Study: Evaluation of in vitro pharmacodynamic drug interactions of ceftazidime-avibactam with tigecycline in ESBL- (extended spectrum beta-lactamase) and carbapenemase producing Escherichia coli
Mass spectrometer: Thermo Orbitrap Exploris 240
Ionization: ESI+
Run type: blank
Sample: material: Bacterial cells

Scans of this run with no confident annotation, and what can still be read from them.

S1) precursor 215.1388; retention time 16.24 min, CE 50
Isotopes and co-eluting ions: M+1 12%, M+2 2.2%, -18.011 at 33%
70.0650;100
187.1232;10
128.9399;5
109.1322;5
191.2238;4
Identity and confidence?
Ion formula probably C10H19N2O3+. Likely class: Carboxylic acids and derivatives. Confidence 0.90.

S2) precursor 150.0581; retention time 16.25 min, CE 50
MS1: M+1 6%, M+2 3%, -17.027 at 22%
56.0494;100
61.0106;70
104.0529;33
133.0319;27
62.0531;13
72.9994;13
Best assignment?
Mass differences fit NH3 to 133.0319, CH2O2 to 104.0529. Assigned ions: 133.0319 C5H9O2S+, 104.0529 C4H10NS+, 61.0106 C2H5S+, 56.0494 C3H6N+. [M+H]+ of C5H11NO2S, probably Methionine, CSCCC(N)C(=O)O. Likely class: Carboxylic acids and derivatives. Confidence 0.89.
Candidates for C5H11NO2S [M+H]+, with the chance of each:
Methionine, CSCCC(N)C(=O)O 89%
other 11%

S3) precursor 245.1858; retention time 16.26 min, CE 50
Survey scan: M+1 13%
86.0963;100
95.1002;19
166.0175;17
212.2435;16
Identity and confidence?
Ion formula probably C12H25N2O3+. Likely class: Carboxylic acids and derivatives. Confidence 0.83.

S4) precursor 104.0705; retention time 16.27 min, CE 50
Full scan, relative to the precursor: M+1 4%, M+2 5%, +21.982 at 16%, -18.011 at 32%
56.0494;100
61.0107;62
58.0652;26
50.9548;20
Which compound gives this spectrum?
Mass differences fit CH2O2 to 58.0652. C4H10NO2+; most likely C4H9NO2 as [M+H]+. No structure assigned. Confidence 0.84.
Candidates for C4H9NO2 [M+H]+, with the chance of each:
(3-aminooxetan-3-yl)methanol, NC1(CO)COC1 11%
other 89%

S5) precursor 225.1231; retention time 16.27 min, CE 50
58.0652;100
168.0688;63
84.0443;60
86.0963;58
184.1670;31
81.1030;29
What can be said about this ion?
The ion is C11H17N2O3+. This scan alone may not settle the call. Confidence 0.96. The spectrum may be mixed.

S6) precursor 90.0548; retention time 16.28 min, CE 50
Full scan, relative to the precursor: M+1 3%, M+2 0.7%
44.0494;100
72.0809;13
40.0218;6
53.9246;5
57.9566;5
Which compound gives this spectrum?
Mass differences fit CH2O2 to 44.0494. The ion is C3H8NO2+. This scan alone may not settle the call. Confidence 0.98.
Candidates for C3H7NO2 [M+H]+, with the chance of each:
Alanine, CC(N)C(=O)O 30%
other 70%

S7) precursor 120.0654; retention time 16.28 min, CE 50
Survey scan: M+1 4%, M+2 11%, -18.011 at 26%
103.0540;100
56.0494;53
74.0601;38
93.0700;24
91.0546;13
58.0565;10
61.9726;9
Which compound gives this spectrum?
Mass differences fit CH2O2 to 74.0601, CH2O2 + H2O to 56.0494. Fragment formulas: 74.0601 C3H8NO+, 56.0494 C3H6N+. The ion is C4H10NO3+.

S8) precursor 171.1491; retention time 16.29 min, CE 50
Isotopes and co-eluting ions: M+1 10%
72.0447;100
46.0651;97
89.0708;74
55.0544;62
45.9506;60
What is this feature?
Assigned ions: 72.0447 C3H6NO+, 46.0651 C2H8N+. C9H19N2O+; most likely C9H18N2O as [M+H]+. No structure assigned. Confidence 0.89.

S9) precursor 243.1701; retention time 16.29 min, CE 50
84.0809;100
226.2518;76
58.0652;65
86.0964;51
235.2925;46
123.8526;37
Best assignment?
Peaks explained: 86.0964 C5H12N+, 84.0809 C5H10N+, 58.0652 C3H8N+. Ion formula probably C12H23N2O3+. Confidence 0.53. The spectrum may be mixed.

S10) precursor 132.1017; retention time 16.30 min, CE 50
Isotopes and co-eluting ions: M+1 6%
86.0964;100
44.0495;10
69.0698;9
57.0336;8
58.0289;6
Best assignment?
Mass differences fit CH2O2 to 86.0964. Fragments: 86.0964 C5H12N+, 44.0495 C2H6N+. Likely Leucine, CC(C)CC(N)C(=O)O or a close isomer (C6H13NO2, [M+H]+). Likely class: Carboxylic acids and derivatives. Confidence 0.83.
Candidates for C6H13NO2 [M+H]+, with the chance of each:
Leucine, CC(C)CC(N)C(=O)O 83%
other 17%

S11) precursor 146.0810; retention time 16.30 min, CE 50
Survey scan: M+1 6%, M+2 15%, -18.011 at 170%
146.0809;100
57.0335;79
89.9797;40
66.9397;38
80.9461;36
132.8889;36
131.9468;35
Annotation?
Ion formula probably C6H12NO3+. Much of the strong signal is not assigned to this ion.

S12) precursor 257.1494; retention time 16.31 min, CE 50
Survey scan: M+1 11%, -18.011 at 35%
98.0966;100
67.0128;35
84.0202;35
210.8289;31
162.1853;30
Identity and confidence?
Ion formula probably C12H21N2O4+. This scan alone may not settle the call. Confidence 0.88.

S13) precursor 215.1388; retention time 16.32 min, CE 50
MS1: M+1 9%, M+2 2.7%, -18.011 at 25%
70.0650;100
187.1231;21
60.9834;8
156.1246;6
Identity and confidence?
Ion formula probably C10H19N2O3+. Likely class: Carboxylic acids and derivatives. Confidence 0.72.

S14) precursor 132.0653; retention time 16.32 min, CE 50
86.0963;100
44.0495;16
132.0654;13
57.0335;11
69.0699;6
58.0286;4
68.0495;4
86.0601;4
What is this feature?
The ion is C5H10NO3+. Much of the strong signal is not assigned to this ion. The spectrum may be mixed.

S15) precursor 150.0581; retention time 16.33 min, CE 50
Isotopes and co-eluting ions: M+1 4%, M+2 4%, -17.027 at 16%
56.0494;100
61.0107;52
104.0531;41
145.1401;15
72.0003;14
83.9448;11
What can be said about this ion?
Mass differences fit CH2O2 to 104.0531. Tentatively Methionine, CSCCC(N)C(=O)O or a related isomer (C5H11NO2S, [M+H]+). Likely class: Carboxylic acids and derivatives. Confidence 0.68.
Candidates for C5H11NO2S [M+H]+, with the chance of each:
Methionine, CSCCC(N)C(=O)O 43%
other 57%

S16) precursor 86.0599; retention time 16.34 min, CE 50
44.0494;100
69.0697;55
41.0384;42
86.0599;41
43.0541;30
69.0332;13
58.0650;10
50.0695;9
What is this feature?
Mass differences fit C2H2O to 44.0494, CH3NO to 41.0384. C4H8NO+; most likely C4H7NO as [M+H]+. No structure assigned. Confidence 0.89. The spectrum may be mixed.
Candidates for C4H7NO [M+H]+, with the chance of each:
pyrrolidin-3-one, O=C1CCNC1 10%
2-methylazetidin-3-one, CC1NCC1=O 3%
other 87%

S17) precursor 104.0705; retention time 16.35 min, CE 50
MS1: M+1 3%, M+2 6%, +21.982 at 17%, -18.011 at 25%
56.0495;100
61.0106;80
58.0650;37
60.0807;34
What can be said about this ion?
Mass differences fit CO2 to 60.0807, CH2O2 to 58.0650. C4H10NO2+; most likely C4H9NO2 as [M+H]+. No structure assigned. Confidence 0.84.
Candidates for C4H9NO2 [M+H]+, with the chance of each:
(3-aminooxetan-3-yl)methanol, NC1(CO)COC1 11%
other 89%

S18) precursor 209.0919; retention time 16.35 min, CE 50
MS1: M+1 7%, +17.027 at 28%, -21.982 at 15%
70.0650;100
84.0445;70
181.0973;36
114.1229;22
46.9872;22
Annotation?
Mass differences fit CO to 181.0973. Ion formula probably C10H13N2O3+. Likely class: Carboxylic acids and derivatives. Confidence 0.90.

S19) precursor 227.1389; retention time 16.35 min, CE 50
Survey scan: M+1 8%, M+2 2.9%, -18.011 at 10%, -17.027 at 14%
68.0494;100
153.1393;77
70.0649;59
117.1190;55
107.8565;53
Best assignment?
Mass differences fit C2H2O3 to 153.1393. C11H19N2O3+; most likely C11H18N2O3 as [M+H]+. No structure assigned. Likely class: Carboxylic acids and derivatives. This scan alone may not settle the call. Confidence 0.89.

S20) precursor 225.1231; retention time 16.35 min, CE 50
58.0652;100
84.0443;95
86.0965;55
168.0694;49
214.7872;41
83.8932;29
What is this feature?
The ion is C11H17N2O3+. This scan alone may not settle the call. Confidence 0.97. The spectrum may be mixed.

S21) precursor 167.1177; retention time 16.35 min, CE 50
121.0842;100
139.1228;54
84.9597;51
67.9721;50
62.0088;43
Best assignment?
Mass differences fit CO to 139.1228. The ion is C9H15N2O+. Possibly formed in the source. Much of the strong signal is not assigned to this ion. The spectrum may be mixed.

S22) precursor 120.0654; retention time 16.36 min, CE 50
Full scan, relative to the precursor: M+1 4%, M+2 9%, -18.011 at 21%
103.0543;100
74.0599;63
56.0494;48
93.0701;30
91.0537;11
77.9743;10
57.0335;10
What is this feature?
Mass differences fit CH2O2 to 74.0599, CH2O2 + H2O to 56.0494. The ion is C4H10NO3+.

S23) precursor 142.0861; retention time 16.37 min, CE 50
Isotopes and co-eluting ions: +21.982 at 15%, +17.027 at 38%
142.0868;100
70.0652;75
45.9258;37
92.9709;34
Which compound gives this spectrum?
C7H12NO2+; most likely C7H11NO2 as [M+H]+. No structure assigned. Confidence 0.74.

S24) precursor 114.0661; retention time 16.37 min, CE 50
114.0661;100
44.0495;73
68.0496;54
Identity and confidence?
C4H8N3O+; most likely C4H7N3O as [M+H]+. No structure assigned. Confidence 0.87. The spectrum may be mixed.
Candidates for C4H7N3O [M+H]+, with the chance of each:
Creatinine, CN1CC(=O)NC1=N 39%
other 61%

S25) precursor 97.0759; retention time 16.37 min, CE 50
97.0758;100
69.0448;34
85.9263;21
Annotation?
Mass differences fit C2H4 to 69.0448. Ion formula probably C5H9N2+. This ion alone may not settle the call. Confidence 0.84. The spectrum may be mixed.
